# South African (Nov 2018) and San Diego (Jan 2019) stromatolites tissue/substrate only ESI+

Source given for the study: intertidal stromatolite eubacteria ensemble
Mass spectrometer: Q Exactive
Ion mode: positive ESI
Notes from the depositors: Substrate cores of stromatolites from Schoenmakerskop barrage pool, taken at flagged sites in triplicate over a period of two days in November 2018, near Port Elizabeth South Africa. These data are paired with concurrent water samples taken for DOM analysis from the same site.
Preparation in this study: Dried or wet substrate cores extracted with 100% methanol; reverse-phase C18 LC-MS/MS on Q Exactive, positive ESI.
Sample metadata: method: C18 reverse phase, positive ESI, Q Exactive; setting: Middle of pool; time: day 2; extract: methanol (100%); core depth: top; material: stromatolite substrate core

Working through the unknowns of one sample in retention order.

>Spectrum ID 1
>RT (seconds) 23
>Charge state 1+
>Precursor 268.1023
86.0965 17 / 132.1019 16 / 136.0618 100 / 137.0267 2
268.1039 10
By mass alone: 136.0618 C5H6N5+, 132.1019 C6H14NO2+, 86.0965 C5H12N+. Possible markers: 136.0618 (protonated adenine), 86.0965 (leucine or isoleucine immonium).

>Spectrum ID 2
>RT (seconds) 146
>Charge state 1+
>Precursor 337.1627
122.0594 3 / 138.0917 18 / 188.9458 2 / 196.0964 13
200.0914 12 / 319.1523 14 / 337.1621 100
Precursor loses H2O to 319.1523. By mass alone: 138.0917 C8H12NO+.

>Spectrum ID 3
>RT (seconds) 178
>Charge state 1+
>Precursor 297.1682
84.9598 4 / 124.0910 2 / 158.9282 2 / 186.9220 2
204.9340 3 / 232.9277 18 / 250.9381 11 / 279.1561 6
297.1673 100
Reads as inorganic or metal-containing ion. (p = 0.80)

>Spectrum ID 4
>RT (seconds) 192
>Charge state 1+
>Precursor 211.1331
79.0545 21 <C6H7+ loss of C6H12O3> / 80.9479 14 / 81.0336 14 <C5H5O+ loss of C7H14O2> / 81.0700 18 <C6H9+ loss of C6H10O3>
83.0857 100 <C6H11+ loss of C6H8O3> / 91.0543 21 <C7H7+ loss of C5H12O3> / 93.0699 18 <C7H9+ loss of C5H10O3> / 95.0491 14 <C6H7O+ loss of C6H12O2>
95.0853 6 <C7H11+ loss of C5H8O3> / 97.0649 5 <C6H9O+ loss of C6H10O2> / 99.0442 12 <C5H7O2+ loss of C7H12O> / 105.0698 36 <C8H9+ loss of C4H10O3>
107.0856 21 <C8H11+ loss of C4H8O3> / 109.0647 14 <C7H9O+ loss of C5H10O2> / 109.1011 20 <C8H13+ loss of C4H6O3> / 111.0441 20 <C6H7O2+ loss of C6H12O>
111.0804 31 <C7H11O+ loss of C5H8O2> / 119.0855 21 <C9H11+ loss of C3H8O3> / 121.1014 6 <C9H13+ loss of C3H6O3> / 123.0437 7 <C7H7O2+ loss of C5H12O>
129.0544 17 <C6H9O3+ loss of C6H10> / 131.0856 7 <C10H11+ loss of C2H8O3> / 133.0649 8 <C9H9O+ loss of C3H10O2> / 133.1012 61 <C10H13+ loss of C2H6O3>
137.0596 14 <C8H9O2+ loss of C4H10O> / 143.0696 7 <C7H11O3+ from *C1C(=O)CCC1CC(=O)O> / 147.0797 6 <C10H11O+ loss of C2H8O2> / 147.1166 50 <C11H15+ loss of CH2O2 + H2O>
151.1118 46 <C10H15O+ from *C1CCC(=O)C1CC=CCC> / 155.0702 65 <C8H11O3+ from *CC1C(=O)CCC1CC(=O)O> / 157.1011 5 <C12H13+ loss of 3 H2O> / 165.0909 6 <C10H13O2+ loss of C2H6O>
165.1272 13 <C11H17O+ loss of CH2O2> / 175.1116 16 <C12H15O+ loss of 2 H2O> / 193.1221 23 <C12H17O2+ loss of H2O> / 211.1328 30 <C12H19O3+ (precursor)>
[M+H]+ of C12H18O3, probably Jasmonic acid, CCC=CCC1C(=O)CCC1CC(=O)O. (p = 0.78).
Possible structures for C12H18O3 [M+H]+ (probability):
  Jasmonic acid, CCC=CCC1C(=O)CCC1CC(=O)O: 0.78
  not listed: 0.22

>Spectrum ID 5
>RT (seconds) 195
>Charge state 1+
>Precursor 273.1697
79.0546 4 / 81.0336 20 <C5H5O+ loss of C9H20O4> / 93.0699 8 <C7H9+ loss of C7H16O5> / 95.0491 18 <C6H7O+ loss of C8H18O4>
95.0855 4 <C7H11+ loss of C7H14O5> / 99.0805 21 <C6H11O+ loss of C8H14O4> / 107.0853 5 <C8H11+ loss of C6H14O5> / 109.1013 10 <C8H13+ loss of C6H12O5>
111.0438 5 <C6H7O2+ loss of C8H18O3> / 115.0511 3 / 119.0855 4 <C9H11+ loss of C5H14O5> / 121.0650 6 <C8H9O+ loss of C6H16O4>
123.0440 100 <C7H7O2+ loss of C7H18O3> / 127.1117 36 <C8H15O+ loss of C6H10O4> / 129.0548 3 / 135.0804 5 <C9H11O+ loss of C5H14O4>
139.0750 4 / 140.8931 3 / 141.0546 15 <C7H9O3+ loss of C7H16O2> / 141.1275 40 <C9H17O+ loss of C5H8O4>
149.0598 6 <C9H9O2+ loss of C5H16O3> / 149.1320 3 / 151.1124 6 <C10H15O+ loss of C4H10O4> / 155.1071 13 <C9H15O2+ loss of C5H10O3>
159.1172 4 <C12H15+ loss of C2H10O5> / 169.1224 12 <C10H17O2+ loss of C4H8O3> / 173.1325 4 <C13H17+ loss of CH8O5> / 177.1269 4 <C12H17O+ loss of C2H8O4>
191.1429 11 <C13H19O+ loss of CH6O4> / 195.1378 32 <C12H19O2+ loss of C2H6O3> / 208.9543 3 / 209.1539 6 <C13H21O2+ loss of CH2O2 + H2O>
219.1380 30 <C14H19O2+ loss of 3 H2O> / 237.1483 54 <C14H21O3+ loss of 2 H2O> / 255.1588 13 <C14H23O4+ loss of H2O> / 273.1679 12 <C14H25O5+ (precursor)>
Likely formula C14H24O5 ([M+H]+, ion C14H25O5+). (p = 0.76)

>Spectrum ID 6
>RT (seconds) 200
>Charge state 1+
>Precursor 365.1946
75.9748 3 / 167.0678 45 <C7H12NaO3+ loss of C11H18O3> / 329.1700 7 / 347.1837 53 <C18H28NaO5+ loss of H2O>
347.2694 8 / 365.1936 100 <C18H30NaO6+ (precursor)>
Best ion formula, uncertain: C18H30NaO6+. (p = 0.62).
Possible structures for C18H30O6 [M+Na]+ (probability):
  2,3-Dinor-6-keto-prostaglandin F1 a, CCCCCC(O)C=CC1C(O)CC(O)C1CC(=O)CCC(=O)O: 0.14
  not listed: 0.86

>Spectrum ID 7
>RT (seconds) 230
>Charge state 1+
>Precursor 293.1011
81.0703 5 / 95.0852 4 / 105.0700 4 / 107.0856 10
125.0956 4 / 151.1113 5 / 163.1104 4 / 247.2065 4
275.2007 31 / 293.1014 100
By mass alone: 107.0856 C8H11+, 105.0700 C8H9+, 95.0852 C7H11+, 81.0703 C6H9+.

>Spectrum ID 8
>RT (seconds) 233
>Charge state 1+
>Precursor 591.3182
86.0966 12 <C5H12N+> / 91.0542 6 <C7H7+> / 103.0540 5 <C8H7+> / 117.0699 22 <C9H9+>
120.0808 100 <C8H10N+> / 132.1016 7 <C6H14NO2+> / 155.0854 23 <C12H11+> / 157.1013 3
165.1019 13 <C9H13N2O+> / 169.1003 6 <C13H13+> / 181.1015 5 <C14H13+> / 183.0763 5 <C8H11N2O3+>
193.1007 12 <C15H13+> / 198.1274 53 <C14H16N+> / 210.1273 5 <C15H16N+> / 221.0959 27 <C16H13O+>
238.1227 12 <C16H16NO+> / 239.1077 3 / 256.1328 19 <C16H18NO2+> / 273.2974 3
314.1694 13 / 315.2215 3 / 375.2058 4 <C24H27N2O2+> / 385.1919 3
395.7678 3 / 403.2024 18 <C25H27N2O3+ loss of C8H16N2O3> / 444.2498 40 <C24H34N3O5+ loss of C9H9NO> / 591.3188 26 <C33H43N4O6+ (precursor)>
Best ion formula, uncertain: C33H43N4O6+. (p = 0.57)

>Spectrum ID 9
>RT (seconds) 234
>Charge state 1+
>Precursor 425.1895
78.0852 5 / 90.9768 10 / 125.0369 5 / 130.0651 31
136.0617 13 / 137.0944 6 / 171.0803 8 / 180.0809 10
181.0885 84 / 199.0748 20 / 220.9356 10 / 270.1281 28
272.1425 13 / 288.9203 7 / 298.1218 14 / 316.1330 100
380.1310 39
Precursor loses C2H7N to 380.1310. By mass alone: 136.0617 C5H6N5+, 130.0651 C9H8N+. Possible markers: 130.0651 (indole methylene).

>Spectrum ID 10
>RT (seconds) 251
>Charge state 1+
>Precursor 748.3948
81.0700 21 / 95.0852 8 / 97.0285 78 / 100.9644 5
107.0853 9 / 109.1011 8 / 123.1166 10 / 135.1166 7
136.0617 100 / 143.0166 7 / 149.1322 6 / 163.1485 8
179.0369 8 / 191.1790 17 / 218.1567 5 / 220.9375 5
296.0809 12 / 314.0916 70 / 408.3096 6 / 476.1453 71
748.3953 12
By mass alone: 163.1485 C12H19+, 149.1322 C11H17+, 136.0617 C5H6N5+, 135.1166 C10H15+, 123.1166 C9H15+, 109.1011 C8H13+, 107.0853 C8H11+, 97.0285 C5H5O2+, 95.0852 C7H11+, 81.0700 C6H9+. Possible markers: 136.0617 (protonated adenine).

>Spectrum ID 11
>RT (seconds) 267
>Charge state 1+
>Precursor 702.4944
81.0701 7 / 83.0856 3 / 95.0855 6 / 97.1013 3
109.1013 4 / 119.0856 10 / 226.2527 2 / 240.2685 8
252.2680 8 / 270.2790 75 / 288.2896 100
Candidate ion formulas, none certain: C41H68NO8+ (100% of fragment height). The first would be C41H67NO8 as [M+H]+. If C41H68NO8+: assigned ions: 288.2896 C17H38NO2+, 270.2790 C17H36NO+, 252.2680 C17H34N+, 240.2685 C16H34N+, 119.0856 C9H11+, 109.1013 C8H13+, 95.0855 C7H11+, 81.0701 C6H9+.

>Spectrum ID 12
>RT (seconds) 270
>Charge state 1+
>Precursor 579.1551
107.0493 6 <C7H7O+> / 121.0284 14 <C7H5O2+> / 274.0864 20 <C18H12NO2+> / 289.9330 5
301.3289 5 / 361.1327 21 <C25H17N2O+> / 362.1176 10 <C25H16NO2+> / 372.1258 5
385.1329 16 <C27H17N2O+ loss of C9H6O5> / 389.1290 100 <C26H17N2O2+ loss of C10H6O4> / 390.1122 9 <C26H16NO3+ loss of C10H7NO3> / 401.1277 14 <C27H17N2O2+ loss of C9H6O4>
413.1286 10 <C28H17N2O2+ loss of C8H6O4> / 440.7832 6 / 479.1796 7 / 507.1701 25 <C34H23N2O3+ loss of C2O3>
511.2877 11 / 533.1517 5 <C35H21N2O4+ loss of CH2O2> / 535.1656 23 <C35H23N2O4+ loss of CO2> / 579.1555 36 <C36H23N2O6+ (precursor)>
Best ion formula, uncertain: C36H23N2O6+. (p = 0.83)

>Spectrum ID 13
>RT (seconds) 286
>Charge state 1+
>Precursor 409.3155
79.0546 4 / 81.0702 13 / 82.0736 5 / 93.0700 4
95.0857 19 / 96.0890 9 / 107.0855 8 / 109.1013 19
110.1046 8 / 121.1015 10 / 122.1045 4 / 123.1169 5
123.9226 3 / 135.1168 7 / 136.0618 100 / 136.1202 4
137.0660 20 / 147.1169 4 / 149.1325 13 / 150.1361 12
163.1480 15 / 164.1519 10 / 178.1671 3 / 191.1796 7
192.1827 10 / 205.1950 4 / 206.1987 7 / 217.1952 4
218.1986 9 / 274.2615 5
Best ion formula, uncertain: C25H38N5+. What was isolated is the M+1 isotope of that ion. (p = 0.70)

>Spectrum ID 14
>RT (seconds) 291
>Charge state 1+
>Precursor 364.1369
75.0266 8 <C3H7S+> / 107.0491 20 <C7H7O+> / 117.0702 8 <C9H9+> / 129.0699 5 <C10H9+>
130.0652 100 <C9H8N+> / 141.0697 11 <C11H9+> / 145.0650 6 <C10H9O+> / 153.0700 6 <C12H9+>
154.0778 12 <C12H10+•> / 155.0732 9 / 155.0858 13 <C12H11+> / 167.0857 5 <C13H11+ loss of C9H11NO2S>
168.0808 51 <C12H10N+ loss of C10H12O2S> / 169.1010 22 <C13H13+ loss of C9H9NO2S> / 173.0600 13 <C11H9O2+ loss of C11H13NS> / 180.0803 10 <C13H10N+ loss of C9H12O2S>
181.0887 71 <C13H11N+•> / 195.0807 6 <C14H11O+ loss of C8H11NOS> / 199.0756 6 <C13H11O2+ loss of C9H11NS> / 201.0749 14
213.0915 10 <C14H13O2+ loss of C8H9NS> / 229.0684 7 <C14H13OS+ loss of C8H9NO> / 229.0925 19 <C14H15NS+•> / 240.2689 6
244.1121 7 <C18H14N+ loss of C4H8O2S> / 247.0787 45 <C14H15O2S+ loss of C8H7N> / 255.1042 6 / 256.1110 6 <C19H14N+ loss of C3H8O2S>
270.1277 30 <C20H16N+ loss of C2H6O2S> / 272.1433 6 <C20H18N+ loss of C2H4O2S> / 290.1183 6 <C19H16NO2+ loss of C3H6S> / 298.1222 13 <C21H16NO+ loss of CH6OS>
316.1335 56 <C21H18NO2+ loss of CH4S> / 318.1310 17 <C21H20NS+ loss of CH2O2> / 346.3118 8 / 364.1371 5 <C22H22NO2S+ (precursor)>
Likely formula C22H21NO2S ([M+H]+, ion C22H22NO2S+). (p = 0.88)

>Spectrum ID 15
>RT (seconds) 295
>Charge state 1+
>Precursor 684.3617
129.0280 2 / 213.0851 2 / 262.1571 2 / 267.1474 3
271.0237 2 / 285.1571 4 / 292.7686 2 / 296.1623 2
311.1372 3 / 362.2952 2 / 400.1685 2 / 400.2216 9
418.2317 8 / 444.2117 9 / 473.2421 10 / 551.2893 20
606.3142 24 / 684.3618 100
Precursor loses C6H6 to 606.3142. Candidate ion formulas, none certain: C38H51N3NaO7+ (93% of fragment height).

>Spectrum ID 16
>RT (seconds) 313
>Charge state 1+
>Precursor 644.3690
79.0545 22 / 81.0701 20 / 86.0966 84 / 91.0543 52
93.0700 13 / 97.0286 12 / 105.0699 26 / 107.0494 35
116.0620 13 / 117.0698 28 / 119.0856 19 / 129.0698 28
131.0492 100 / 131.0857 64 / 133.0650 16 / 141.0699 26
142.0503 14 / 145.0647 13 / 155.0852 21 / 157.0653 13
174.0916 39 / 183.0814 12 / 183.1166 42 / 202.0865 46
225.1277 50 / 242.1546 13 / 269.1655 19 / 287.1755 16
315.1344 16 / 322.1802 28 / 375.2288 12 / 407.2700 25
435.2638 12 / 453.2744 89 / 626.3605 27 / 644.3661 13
By mass alone: 155.0852 C12H11+, 142.0503 C6H8NO3+, 141.0699 C11H9+, 131.0857 C10H11+, 129.0698 C10H9+, 119.0856 C9H11+, 117.0698 C9H9+, 107.0494 C7H7O+, 105.0699 C8H9+, 97.0286 C5H5O2+, 93.0700 C7H9+, 91.0543 C7H7+, 86.0966 C5H12N+, 81.0701 C6H9+, 79.0545 C6H7+. Possible markers: 91.0543 (benzyl or tropylium), 86.0966 (leucine or isoleucine immonium). Candidate ion formulas, none certain: C38H50N3O6+ (100% of fragment height).
